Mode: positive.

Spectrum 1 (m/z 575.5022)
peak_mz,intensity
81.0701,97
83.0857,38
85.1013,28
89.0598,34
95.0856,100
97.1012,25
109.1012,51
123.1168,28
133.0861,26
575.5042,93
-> Tentative composition C37H67O4+. The call may need more than this one scan. RT = 5.4 min.
Peak formulas, by exact mass: 575.5042 = precursor | 123.1168 = C9H15+ | 109.1012 = C8H13+ | 97.1012 = C7H13+ | 95.0856 = C7H11+ | 85.1013 = C6H13+ | 83.0857 = C6H11+ | 81.0701 = C6H9+

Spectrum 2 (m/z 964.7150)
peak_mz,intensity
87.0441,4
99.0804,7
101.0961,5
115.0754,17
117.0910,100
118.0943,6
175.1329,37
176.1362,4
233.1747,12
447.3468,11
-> [M+NH4]+ of C48H98O17, probably CC(O)COC(C)COC(C)COC(C)COC(C)COC(C)COC(C)COC(C)COC(C)COC(C)COC(C)COC(C)COC(C)COC(C)COC(C)COC(C)CO. Class: Organooxygen compounds. RT = 5.4 min.
Candidates for C48H98O17 [M+NH4]+, with the chance of each: CC(O)COC(C)COC(C)COC(C)COC(C)COC(C)COC(C)COC(C)COC(C)COC(C)COC(C)COC(C)COC(C)COC(C)COC(C)COC(C)CO: 0.75 | something else: 0.25
Peak formulas, by exact mass: 447.3468 = C28H47O4+ | 233.1747 = C12H25O4+ | 175.1329 = C9H19O3+ | 117.0910 = C6H13O2+ | 115.0754 = C6H11O2+ | 101.0961 = C6H13O+ | 99.0804 = C6H11O+ | 87.0441 = C4H7O2+

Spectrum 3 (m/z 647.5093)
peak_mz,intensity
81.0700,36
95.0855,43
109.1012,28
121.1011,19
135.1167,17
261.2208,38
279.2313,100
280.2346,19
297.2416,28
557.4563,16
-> Ranked ion formulas (unconfirmed): C36H71O9+ 0.85. If right, neutral C36H70O9, [M+H]+. Assuming C36H71O9+: peaks explained: 557.4563 C36H61O4+, 297.2416 C18H33O3+, 279.2313 C18H31O2+, 261.2208 C18H29O+, 135.1167 C10H15+, 121.1011 C9H13+, 109.1012 C8H13+, 95.0855 C7H11+, 81.0700 C6H9+. RT = 5.1 min

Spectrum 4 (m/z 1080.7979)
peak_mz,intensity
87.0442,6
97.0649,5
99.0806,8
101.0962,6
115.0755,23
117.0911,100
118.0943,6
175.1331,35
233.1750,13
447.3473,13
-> [M+NH4]+ of C54H110O19; best candidate, uncertain: CC(O)COC(C)COC(C)COC(C)COC(C)COC(C)COC(C)COC(C)COC(C)COC(C)COC(C)COC(C)COC(C)COC(C)COC(C)COC(C)COC(C)COC(C)CO. Class: Organooxygen compounds. RT = 5.6 min.
Candidates for C54H110O19 [M+NH4]+, with the chance of each: CC(O)COC(C)COC(C)COC(C)COC(C)COC(C)COC(C)COC(C)COC(C)COC(C)COC(C)COC(C)COC(C)COC(C)COC(C)COC(C)COC(C)COC(C)CO: 0.64 | something else: 0.36
Peak formulas, by exact mass: 447.3473 = C28H47O4+ | 233.1750 = C12H25O4+ | 175.1331 = C9H19O3+ | 117.0911 = C6H13O2+ | 115.0755 = C6H11O2+ | 101.0962 = C6H13O+ | 99.0806 = C6H11O+ | 97.0649 = C6H9O+ | 87.0442 = C4H7O2+

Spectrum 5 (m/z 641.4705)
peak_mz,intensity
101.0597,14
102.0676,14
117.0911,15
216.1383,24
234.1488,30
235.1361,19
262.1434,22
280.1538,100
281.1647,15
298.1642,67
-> Tentative composition C35H65N2O8+. RT = 5.9 min.
Peak formulas, by exact mass: 298.1642 = C15H24NO5+ | 281.1647 = C18H21N2O+ | 280.1538 = C15H22NO4+ | 262.1434 = C15H20NO3+ | 235.1361 = C17H17N+• | 234.1488 = C14H20NO2+ | 216.1383 = C14H18NO+ | 117.0911 = C6H13O2+ | 101.0597 = C5H9O2+

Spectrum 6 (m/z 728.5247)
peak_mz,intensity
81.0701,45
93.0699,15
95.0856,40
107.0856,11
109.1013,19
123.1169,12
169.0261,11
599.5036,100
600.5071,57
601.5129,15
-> Tentative composition C40H75NO8P+. RT = 5.3 min.
Peak formulas, by exact mass: 599.5036 = C39H67O4+ (CH8NO4P lost) | 169.0261 = C4H10O5P+ | 123.1169 = C9H15+ | 109.1013 = C8H13+ | 107.0856 = C8H11+ | 95.0856 = C7H11+ | 93.0699 = C7H9+ | 81.0701 = C6H9+

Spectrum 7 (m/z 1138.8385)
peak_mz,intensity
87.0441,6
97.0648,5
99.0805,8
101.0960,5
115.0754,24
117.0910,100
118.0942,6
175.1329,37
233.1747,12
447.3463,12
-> [M+NH4]+ of C57H116O20; best candidate, uncertain: CC(O)COC(C)COC(C)COC(C)COC(C)COC(C)COC(C)COC(C)COC(C)COC(C)COC(C)COC(C)COC(C)COC(C)COC(C)COC(C)COC(C)COC(C)COC(C)CO. RT = 5.6 min.
Candidates for C57H116O20 [M+NH4]+, with the chance of each: CC(O)COC(C)COC(C)COC(C)COC(C)COC(C)COC(C)COC(C)COC(C)COC(C)COC(C)COC(C)COC(C)COC(C)COC(C)COC(C)COC(C)COC(C)COC(C)CO: 0.62 | something else: 0.38
Peak formulas, by exact mass: 447.3463 = C28H47O4+ | 233.1747 = C12H25O4+ | 175.1329 = C9H19O3+ | 117.0910 = C6H13O2+ | 115.0754 = C6H11O2+ | 101.0960 = C6H13O+ | 99.0805 = C6H11O+ | 97.0648 = C6H9O+ | 87.0441 = C4H7O2+

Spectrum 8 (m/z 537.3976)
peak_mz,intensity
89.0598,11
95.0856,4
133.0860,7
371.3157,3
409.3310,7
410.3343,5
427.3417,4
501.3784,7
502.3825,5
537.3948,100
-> Tentative composition C30H58NaO4S+. A better scan would help confirm this. RT = 5.4 min.
Peak formulas, by exact mass: 537.3948 = precursor | 427.3417 = C29H47S+ (CH11NaO4 lost) | 371.3157 = C22H43O4+ (C8H15NaS lost) | 95.0856 = C7H11+

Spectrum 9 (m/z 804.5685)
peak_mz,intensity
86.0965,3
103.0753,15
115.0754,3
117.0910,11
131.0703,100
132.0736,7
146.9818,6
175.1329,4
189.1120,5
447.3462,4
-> C39H82NO15+; most likely C39H78O15 as [M+NH4]+. No structure assigned. A better scan would help confirm this. RT = 5.1 min.
Peak formulas, by exact mass: 189.1120 = C9H17O4+ | 175.1329 = C9H19O3+ | 131.0703 = C6H11O3+ | 117.0910 = C6H13O2+ | 103.0753 = C5H11O2+

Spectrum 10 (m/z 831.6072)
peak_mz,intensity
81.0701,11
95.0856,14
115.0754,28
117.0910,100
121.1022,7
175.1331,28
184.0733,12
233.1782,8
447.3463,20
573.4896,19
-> [M+H]+ of C42H86O15, probably CC(O)COC(C)COC(C)COC(C)COC(C)COC(C)COC(C)COC(C)COC(C)COC(C)COC(C)COC(C)COC(C)COC(C)CO. Class: Organooxygen compounds. RT = 5.2 min.
Candidates for C42H86O15 [M+H]+, with the chance of each: CC(O)COC(C)COC(C)COC(C)COC(C)COC(C)COC(C)COC(C)COC(C)COC(C)COC(C)COC(C)COC(C)COC(C)CO: 0.74 | something else: 0.26
Peak formulas, by exact mass: 447.3463 = C28H47O4+ | 184.0733 = C9H12O4+• | 175.1331 = C9H19O3+ | 117.0910 = C6H13O2+ | 115.0754 = C6H11O2+ | 95.0856 = C7H11+ | 81.0701 = C6H9+

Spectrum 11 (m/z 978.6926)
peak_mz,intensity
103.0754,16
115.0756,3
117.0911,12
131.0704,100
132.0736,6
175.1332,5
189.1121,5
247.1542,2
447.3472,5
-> By mass alone: 131.0704 C6H11O3+, 117.0911 C6H13O2+. RT = 5.4 min

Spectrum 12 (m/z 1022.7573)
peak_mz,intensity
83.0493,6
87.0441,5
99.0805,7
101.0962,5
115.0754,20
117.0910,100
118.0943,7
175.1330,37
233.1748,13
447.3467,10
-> [M+NH4]+ of C51H104O18; best candidate, uncertain: CC(O)COC(C)COC(C)COC(C)COC(C)COC(C)COC(C)COC(C)COC(C)COC(C)COC(C)COC(C)COC(C)COC(C)COC(C)COC(C)COC(C)CO. RT = 5.5 min.
Candidates for C51H104O18 [M+NH4]+, with the chance of each: CC(O)COC(C)COC(C)COC(C)COC(C)COC(C)COC(C)COC(C)COC(C)COC(C)COC(C)COC(C)COC(C)COC(C)COC(C)COC(C)COC(C)CO: 0.60 | something else: 0.40
Peak formulas, by exact mass: 447.3467 = C28H47O4+ | 233.1748 = C12H25O4+ | 175.1330 = C9H19O3+ | 117.0910 = C6H13O2+ | 115.0754 = C6H11O2+ | 101.0962 = C6H13O+ | 99.0805 = C6H11O+ | 87.0441 = C4H7O2+ | 83.0493 = C5H7O+

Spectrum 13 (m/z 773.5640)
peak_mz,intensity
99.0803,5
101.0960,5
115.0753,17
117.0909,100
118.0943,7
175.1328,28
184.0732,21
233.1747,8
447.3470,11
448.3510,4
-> [M+H]+ of C39H80O14; best candidate, uncertain: CC(O)COC(C)COC(C)COC(C)COC(C)COC(C)COC(C)COC(C)COC(C)COC(C)COC(C)COC(C)COC(C)CO. Class: Organooxygen compounds. RT = 5.1 min.
Candidates for C39H80O14 [M+H]+, with the chance of each: CC(O)COC(C)COC(C)COC(C)COC(C)COC(C)COC(C)COC(C)COC(C)COC(C)COC(C)COC(C)COC(C)CO: 0.64 | something else: 0.36
Peak formulas, by exact mass: 233.1747 = C12H25O4+ | 184.0732 = C9H12O4+• | 175.1328 = C9H19O3+ | 117.0909 = C6H13O2+ | 115.0753 = C6H11O2+ | 101.0960 = C6H13O+ | 99.0803 = C6H11O+

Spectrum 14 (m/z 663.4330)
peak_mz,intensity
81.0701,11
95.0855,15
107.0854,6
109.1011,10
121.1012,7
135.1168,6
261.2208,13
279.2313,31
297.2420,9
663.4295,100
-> By mass alone: 135.1168 C10H15+, 121.1012 C9H13+, 109.1011 C8H13+, 107.0854 C8H11+, 95.0855 C7H11+, 81.0701 C6H9+. Ranked ion formulas (unconfirmed): C34H63O12+ 0.43. RT = 5.1 min

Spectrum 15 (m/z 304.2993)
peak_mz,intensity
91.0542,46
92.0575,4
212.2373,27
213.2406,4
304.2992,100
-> Likely Benzododecinium, CCCCCCCCCCCC[N+](C)(C)Cc1ccccc1 or a close isomer (C21H38N, [M]+). Class: Benzene and substituted derivatives. RT = 5.2 min.
Candidates for C21H38N [M]+, with the chance of each: Benzododecinium, CCCCCCCCCCCC[N+](C)(C)Cc1ccccc1: 0.81 | something else: 0.19
Peak formulas, by exact mass: 304.2992 = precursor | 212.2373 = C14H30N+ (C7H8 lost) | 91.0542 = C7H7+

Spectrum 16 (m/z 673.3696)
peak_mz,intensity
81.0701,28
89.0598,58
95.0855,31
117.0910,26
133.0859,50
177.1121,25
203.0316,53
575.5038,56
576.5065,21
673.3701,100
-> By mass alone: 95.0855 C7H11+, 89.0598 C4H9O2+, 81.0701 C6H9+. RT = 5.1 min

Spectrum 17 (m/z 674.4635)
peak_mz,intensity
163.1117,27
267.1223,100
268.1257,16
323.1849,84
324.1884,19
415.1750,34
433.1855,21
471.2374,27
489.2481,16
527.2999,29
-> [M+NH4]+ of C39H60O8, probably CC(C)(C)c1cc(CCC(=O)OCC(CO)(CO)COC(=O)CCc2cc(C(C)(C)C)c(O)c(C(C)(C)C)c2)cc(C(C)(C)C)c1O. Class: Benzene and substituted derivatives. RT = 5.6 min.
Candidates for C39H60O8 [M+NH4]+, with the chance of each: CC(C)(C)c1cc(CCC(=O)OCC(CO)(CO)COC(=O)CCc2cc(C(C)(C)C)c(O)c(C(C)(C)C)c2)cc(C(C)(C)C)c1O: 0.74 | something else: 0.26
Peak formulas, by exact mass: 489.2481 = C27H37O8+ (C12H27N lost) | 433.1855 = C23H29O8+ | 323.1849 = C18H27O5+ | 267.1223 = C14H19O5+ | 163.1117 = C11H15O+

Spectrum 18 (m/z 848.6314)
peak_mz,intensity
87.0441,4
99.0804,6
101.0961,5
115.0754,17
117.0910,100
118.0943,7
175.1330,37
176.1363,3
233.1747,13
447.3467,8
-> [M+NH4]+ of C42H86O15, probably CC(O)COC(C)COC(C)COC(C)COC(C)COC(C)COC(C)COC(C)COC(C)COC(C)COC(C)COC(C)COC(C)COC(C)CO. Class: Organooxygen compounds. RT = 5.2 min.
Candidates for C42H86O15 [M+NH4]+, with the chance of each: CC(O)COC(C)COC(C)COC(C)COC(C)COC(C)COC(C)COC(C)COC(C)COC(C)COC(C)COC(C)COC(C)COC(C)CO: 0.78 | something else: 0.22
Peak formulas, by exact mass: 447.3467 = C28H47O4+ | 233.1747 = C12H25O4+ | 175.1330 = C9H19O3+ | 117.0910 = C6H13O2+ | 115.0754 = C6H11O2+ | 101.0961 = C6H13O+ | 99.0804 = C6H11O+

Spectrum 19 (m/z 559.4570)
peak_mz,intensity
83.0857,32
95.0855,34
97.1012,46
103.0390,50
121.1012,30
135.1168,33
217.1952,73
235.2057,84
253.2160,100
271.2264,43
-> Tentative composition C32H63O7+. RT = 5.2 min.
Candidates for C32H62O7 [M+H]+, with the chance of each: O=C(O)CCCCCCCCC(O)CCCCCCOC(=O)CCCCCCCCC(O)CCCCCCO: 0.07 | O=C(O)CCCCCCCCC(CCCCCCO)OC(=O)CCCCCCCCC(O)CCCCCCO: 0.06 | something else: 0.87
Peak formulas, by exact mass: 271.2264 = C16H31O3+ | 253.2160 = C16H29O2+ | 235.2057 = C16H27O+ | 217.1952 = C16H25+ | 135.1168 = C10H15+ | 121.1012 = C9H13+ | 103.0390 = C4H7O3+ | 97.1012 = C7H13+ | 95.0855 = C7H11+ | 83.0857 = C6H11+

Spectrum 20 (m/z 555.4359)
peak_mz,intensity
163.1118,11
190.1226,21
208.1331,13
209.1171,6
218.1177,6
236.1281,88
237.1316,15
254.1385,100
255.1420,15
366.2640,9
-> Tentative composition C31H59N2O6+. RT = 5.9 min.
Peak formulas, by exact mass: 366.2640 = C21H36NO4+ (C10H23NO2 lost) | 254.1385 = C13H20NO4+ | 236.1281 = C13H18NO3+ | 218.1177 = C13H16NO2+ | 209.1171 = C12H17O3+ | 208.1331 = C12H18NO2+ | 190.1226 = C12H16NO+ | 163.1118 = C11H15O+

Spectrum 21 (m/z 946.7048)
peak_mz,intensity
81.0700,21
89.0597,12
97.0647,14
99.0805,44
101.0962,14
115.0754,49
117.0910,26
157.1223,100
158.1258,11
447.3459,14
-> Tentative composition C48H100NO16+. RT = 5.7 min.
Candidates for C48H96O16 [M+NH4]+, with the chance of each: C=CCOCC(C)OCC(C)OCC(C)OCC(C)OCC(C)OCC(C)OCC(C)OCC(C)OCC(C)OCC(C)OCC(C)OCC(C)OCC(C)OCC(C)OCC(C)O (in silico): 0.10 | C=CCOC(C)COC(C)COC(C)COC(C)COC(C)COC(C)COC(C)COC(C)COC(C)COC(C)COC(C)COC(C)COC(C)COC(C)COC(C)CO (in silico): 0.04 | something else: 0.86
Peak formulas, by exact mass: 447.3459 = C28H47O4+ | 157.1223 = C9H17O2+ | 117.0910 = C6H13O2+ | 115.0754 = C6H11O2+ | 101.0962 = C6H13O+ | 99.0805 = C6H11O+ | 97.0647 = C6H9O+ | 89.0597 = C4H9O2+ | 81.0700 = C6H9+

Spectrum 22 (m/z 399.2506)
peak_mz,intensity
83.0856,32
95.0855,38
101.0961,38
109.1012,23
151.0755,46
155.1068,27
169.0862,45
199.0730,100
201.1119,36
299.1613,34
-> [M+H]+ of C18H39O7P; best candidate, uncertain: Tri(butoxyethyl)phosphate, CCCCOCCOP(=O)(OCCOCCCC)OCCOCCCC. Class: Organic phosphoric acids and derivatives. A better scan would help confirm this. RT = 5.3 min.
Candidates for C18H39O7P [M+H]+, with the chance of each: Tri(butoxyethyl)phosphate, CCCCOCCOP(=O)(OCCOCCCC)OCCOCCCC: 0.67 | tris(6-hydroxyhexyl) phosphate, O=P(OCCCCCCO)(OCCCCCCO)OCCCCCCO: 0.11 | tris[2-(2-methylpropoxy)ethyl] phosphate, CC(C)COCCOP(=O)(OCCOCC(C)C)OCCOCC(C)C: 0.03 | something else: 0.19
Peak formulas, by exact mass: 299.1613 = C12H28O6P+ (C6H12O lost) | 201.1119 = C10H17O4+ (C8H23O3P lost) | 199.0730 = C6H16O5P+ | 169.0862 = C9H13O3+ | 155.1068 = C9H15O2+ | 151.0755 = C9H11O2+ | 109.1012 = C8H13+ | 101.0961 = C6H13O+ | 95.0855 = C7H11+ | 83.0856 = C6H11+

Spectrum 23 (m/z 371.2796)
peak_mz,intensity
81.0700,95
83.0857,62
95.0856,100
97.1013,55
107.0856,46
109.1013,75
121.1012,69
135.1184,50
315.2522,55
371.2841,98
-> By mass alone: 121.1012 C9H13+, 109.1013 C8H13+, 107.0856 C8H11+, 97.1013 C7H13+, 95.0856 C7H11+, 83.0857 C6H11+, 81.0700 C6H9+. RT = 5.1 min

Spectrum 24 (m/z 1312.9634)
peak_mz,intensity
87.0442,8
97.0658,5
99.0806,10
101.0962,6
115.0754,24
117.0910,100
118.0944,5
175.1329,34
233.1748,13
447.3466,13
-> [M+NH4]+ of C66H134O23; best candidate, uncertain: CC(O)COC(C)COC(C)COC(C)COC(C)COC(C)COC(C)COC(C)COC(C)COC(C)COC(C)COC(C)COC(C)COC(C)COC(C)COC(C)COC(C)COC(C)COC(C)COC(C)COC(C)COC(C)CO. RT = 5.9 min.
Candidates for C66H134O23 [M+NH4]+, with the chance of each: CC(O)COC(C)COC(C)COC(C)COC(C)COC(C)COC(C)COC(C)COC(C)COC(C)COC(C)COC(C)COC(C)COC(C)COC(C)COC(C)COC(C)COC(C)COC(C)COC(C)COC(C)COC(C)CO: 0.64 | something else: 0.36
Peak formulas, by exact mass: 447.3466 = C28H47O4+ | 233.1748 = C12H25O4+ | 175.1329 = C9H19O3+ | 117.0910 = C6H13O2+ | 115.0754 = C6H11O2+ | 101.0962 = C6H13O+ | 99.0806 = C6H11O+ | 97.0658 = C6H9O+ | 87.0442 = C4H7O2+

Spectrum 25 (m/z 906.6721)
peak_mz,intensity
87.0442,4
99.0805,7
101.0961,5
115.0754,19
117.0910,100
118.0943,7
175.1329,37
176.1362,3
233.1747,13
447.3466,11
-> [M+NH4]+ of C45H92O16, probably CC(O)COC(C)COC(C)COC(C)COC(C)COC(C)COC(C)COC(C)COC(C)COC(C)COC(C)COC(C)COC(C)COC(C)COC(C)CO. Class: Organooxygen compounds. RT = 5.3 min.
Candidates for C45H92O16 [M+NH4]+, with the chance of each: CC(O)COC(C)COC(C)COC(C)COC(C)COC(C)COC(C)COC(C)COC(C)COC(C)COC(C)COC(C)COC(C)COC(C)COC(C)CO: 0.77 | something else: 0.23
Peak formulas, by exact mass: 447.3466 = C28H47O4+ | 233.1747 = C12H25O4+ | 175.1329 = C9H19O3+ | 117.0910 = C6H13O2+ | 115.0754 = C6H11O2+ | 101.0961 = C6H13O+ | 99.0805 = C6H11O+ | 87.0442 = C4H7O2+

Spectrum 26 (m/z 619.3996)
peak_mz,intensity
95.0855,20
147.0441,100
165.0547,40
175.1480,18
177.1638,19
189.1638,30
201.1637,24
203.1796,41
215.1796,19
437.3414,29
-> [M+H]+ of C39H54O6; a weak lead is 3-O-cis-Coumaroylmaslinic acid, CC1(C)CCC2(C(=O)O)CCC3(C)C(=CCC4C5(C)CC(O)C(OC(=O)C=Cc6ccc(O)cc6)C(C)(C)C5CCC43C)C2C1 or something close to it. Class: Prenol lipids. RT = 5.5 min.
Candidates for C39H54O6 [M+H]+, with the chance of each: 3-O-cis-Coumaroylmaslinic acid, CC1(C)CCC2(C(=O)O)CCC3(C)C(=CCC4C5(C)CC(O)C(OC(=O)C=Cc6ccc(O)cc6)C(C)(C)C5CCC43C)C2C1: 0.17 | CC1CCC2(C(=O)O)CCC3(C)C(=CCC4C5(C)CC(O)C(OC(=O)C=Cc6ccc(O)cc6)C(C)(C)C5CCC43C)C2C1C: 0.09 | something else: 0.74
Peak formulas, by exact mass: 437.3414 = C30H45O2+ (C9H10O4 lost) | 215.1796 = C16H23+ | 203.1796 = C15H23+ | 201.1637 = C15H21+ | 189.1638 = C14H21+ | 177.1638 = C13H21+ | 175.1480 = C13H19+ | 165.0547 = C9H9O3+ | 147.0441 = C9H7O2+ | 95.0855 = C7H11+

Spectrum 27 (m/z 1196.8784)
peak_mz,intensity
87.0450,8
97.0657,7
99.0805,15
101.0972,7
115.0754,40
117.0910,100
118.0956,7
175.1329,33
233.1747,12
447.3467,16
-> [M+NH4]+ of C60H122O21; best candidate, uncertain: CC(O)COC(C)COC(C)COC(C)COC(C)COC(C)COC(C)COC(C)COC(C)COC(C)COC(C)COC(C)COC(C)COC(C)COC(C)COC(C)COC(C)COC(C)COC(C)COC(C)CO. RT = 5.7 min.
Candidates for C60H122O21 [M+NH4]+, with the chance of each: CC(O)COC(C)COC(C)COC(C)COC(C)COC(C)COC(C)COC(C)COC(C)COC(C)COC(C)COC(C)COC(C)COC(C)COC(C)COC(C)COC(C)COC(C)COC(C)COC(C)CO: 0.65 | something else: 0.35
Peak formulas, by exact mass: 447.3467 = C28H47O4+ | 233.1747 = C12H25O4+ | 175.1329 = C9H19O3+ | 117.0910 = C6H13O2+ | 115.0754 = C6H11O2+ | 99.0805 = C6H11O+ | 97.0657 = C6H9O+ | 87.0450 = C4H7O2+

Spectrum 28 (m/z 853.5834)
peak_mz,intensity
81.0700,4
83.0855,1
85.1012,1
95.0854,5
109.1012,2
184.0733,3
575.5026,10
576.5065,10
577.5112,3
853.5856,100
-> Tentative composition C42H86NaO15+. Class: Organooxygen compounds. This ion alone may not settle the call. RT = 5.2 min.
Peak formulas, by exact mass: 853.5856 = precursor | 184.0733 = C9H12O4+• | 109.1012 = C8H13+ | 95.0854 = C7H11+ | 85.1012 = C6H13+ | 83.0855 = C6H11+ | 81.0700 = C6H9+

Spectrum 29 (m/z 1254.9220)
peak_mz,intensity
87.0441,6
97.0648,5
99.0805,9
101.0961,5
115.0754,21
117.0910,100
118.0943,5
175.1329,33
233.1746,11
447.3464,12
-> [M+NH4]+ of C63H128O22, probably CC(O)COC(C)COC(C)COC(C)COC(C)COC(C)COC(C)COC(C)COC(C)COC(C)COC(C)COC(C)COC(C)COC(C)COC(C)COC(C)COC(C)COC(C)COC(C)COC(C)COC(C)CO. RT = 5.8 min.
Candidates for C63H128O22 [M+NH4]+, with the chance of each: CC(O)COC(C)COC(C)COC(C)COC(C)COC(C)COC(C)COC(C)COC(C)COC(C)COC(C)COC(C)COC(C)COC(C)COC(C)COC(C)COC(C)COC(C)COC(C)COC(C)COC(C)CO: 0.76 | something else: 0.24
Peak formulas, by exact mass: 447.3464 = C28H47O4+ | 233.1746 = C12H25O4+ | 175.1329 = C9H19O3+ | 117.0910 = C6H13O2+ | 115.0754 = C6H11O2+ | 101.0961 = C6H13O+ | 99.0805 = C6H11O+ | 97.0648 = C6H9O+ | 87.0441 = C4H7O2+

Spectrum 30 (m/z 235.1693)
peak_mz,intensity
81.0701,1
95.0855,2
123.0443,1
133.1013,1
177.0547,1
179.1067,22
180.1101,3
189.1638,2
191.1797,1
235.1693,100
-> [M+H]+ of C15H22O2, probably 3,5-Ditert-butyl-4-hydroxybenzaldehyde, CC(C)(C)c1cc(C=O)cc(C(C)(C)C)c1O. RT = 5.2 min.
Candidates for C15H22O2 [M+H]+, with the chance of each: 3,5-Ditert-butyl-4-hydroxybenzaldehyde, CC(C)(C)c1cc(C=O)cc(C(C)(C)C)c1O: 0.88 | 3,5-Di-tert-butylsalicylaldehyde, CC(C)(C)c1cc(C=O)c(O)c(C(C)(C)C)c1: 0.05 | something else: 0.07
Peak formulas, by exact mass: 235.1693 = precursor | 191.1797 = C14H23+ (CO2 lost) | 189.1638 = C14H21+ (CH2O2 lost) | 179.1067 = C11H15O2+ (*c1cc(C=O)cc(C(C)(C)C)c1O) | 133.1013 = C10H13+ (C5H10O2 lost) | 123.0443 = C7H7O2+ (C8H16 lost) | 95.0855 = C7H11+ (C8H12O2 lost) | 81.0701 = C6H9+ (C9H14O2 lost)

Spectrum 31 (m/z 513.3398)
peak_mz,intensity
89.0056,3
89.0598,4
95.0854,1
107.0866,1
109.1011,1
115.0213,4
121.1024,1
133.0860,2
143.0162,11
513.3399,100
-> By mass alone: 133.0860 C6H13O3+, 109.1011 C8H13+, 95.0854 C7H11+, 89.0598 C4H9O2+. RT = 5.2 min

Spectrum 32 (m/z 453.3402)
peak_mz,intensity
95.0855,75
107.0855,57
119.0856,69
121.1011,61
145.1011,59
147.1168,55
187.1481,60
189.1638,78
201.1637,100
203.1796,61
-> Ranked ion formulas (unconfirmed): C27H49O3S+ 0.57; C23H49O8+ 0.42. Assuming C27H49O3S+: fragments: 203.1796 C15H23+, 201.1637 C15H21+, 189.1638 C14H21+, 187.1481 C14H19+, 147.1168 C11H15+, 145.1011 C11H13+, 121.1011 C9H13+, 119.0856 C9H11+, 107.0855 C8H11+, 95.0855 C7H11+. RT = 5.1 min

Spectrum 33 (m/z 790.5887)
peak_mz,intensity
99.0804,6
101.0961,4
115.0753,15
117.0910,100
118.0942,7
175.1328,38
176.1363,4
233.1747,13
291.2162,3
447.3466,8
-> [M+NH4]+ of C39H80O14, probably CC(O)COC(C)COC(C)COC(C)COC(C)COC(C)COC(C)COC(C)COC(C)COC(C)COC(C)COC(C)COC(C)CO. Class: Organooxygen compounds. RT = 5.1 min.
Candidates for C39H80O14 [M+NH4]+, with the chance of each: CC(O)COC(C)COC(C)COC(C)COC(C)COC(C)COC(C)COC(C)COC(C)COC(C)COC(C)COC(C)COC(C)CO: 0.76 | something else: 0.24
Peak formulas, by exact mass: 233.1747 = C12H25O4+ | 175.1328 = C9H19O3+ | 117.0910 = C6H13O2+ | 115.0753 = C6H11O2+ | 99.0804 = C6H11O+

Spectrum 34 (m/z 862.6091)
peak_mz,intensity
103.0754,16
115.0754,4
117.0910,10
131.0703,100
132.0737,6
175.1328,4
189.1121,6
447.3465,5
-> Tentative composition C42H88NO16+. RT = 5.2 min.
Candidates for C42H84O16 [M+NH4]+, with the chance of each: CC(O)COC(C)COC(C)COC(C)COC(C)COC(C)COC(C)COC(C)COC(C)COC(C)COC(C)COC(C)COC(C)COC(C)C(=O)O (in silico): 0.08 | CC(O)COC(C)COC(C)COC(C)COC(C)COC(C)COC(C)COC(C)COC(C)COC(C)COC(C)COC(C)COC(C)COCCC(=O)O: 0.05 | something else: 0.87
Peak formulas, by exact mass: 447.3465 = C28H47O4+ | 189.1121 = C9H17O4+ | 175.1328 = C9H19O3+ | 131.0703 = C6H11O3+ | 117.0910 = C6H13O2+ | 103.0754 = C5H11O2+

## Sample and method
Organism: Zea mays with Bacillus subtilis
Mass spectrometer: Q-Exactive
Study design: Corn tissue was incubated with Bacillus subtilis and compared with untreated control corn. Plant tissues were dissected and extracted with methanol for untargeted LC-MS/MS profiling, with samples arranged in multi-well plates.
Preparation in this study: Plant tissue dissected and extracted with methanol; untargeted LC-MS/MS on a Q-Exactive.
Material: corn plant tissue
Extract: methanol
Treatment: Bacillus subtilis inoculation
Title: Corn-Bacillus Interaction V
